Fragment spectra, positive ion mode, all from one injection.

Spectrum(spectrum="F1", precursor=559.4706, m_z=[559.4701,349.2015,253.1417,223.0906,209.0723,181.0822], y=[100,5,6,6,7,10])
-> Ion formula probably C34H64NaO4+. A better scan would help confirm this. Elutes at 497 s.

Spectrum(spectrum="F2", precursor=809.6623, m_z=[809.6631,626.5226,625.5168,488.3802,487.3767,441.2383,439.1907,381.1877,345.2736,303.2297], y=[100,6,17,7,18,1,1,1,4,4], assignment=["C50H90NaO6+ (precursor)","","","","C31H51O4+","","","","","C18H32NaO2+"])
-> Ion formula probably C50H90NaO6+. Elutes at 657 s.

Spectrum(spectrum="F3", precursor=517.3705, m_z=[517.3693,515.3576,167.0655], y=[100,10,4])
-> Reads as siloxane background ion. A better scan would help confirm this. Elutes at 494 s.

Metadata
Acquired on: maXis
Run type: standard
Material: synthetic acyl ester mixture with fatty acid C11:1
Method: LC-MS/MS, maXis Q-ToF, positive mode
Dataset: Synthetic mixtures of acyl esters
Accession: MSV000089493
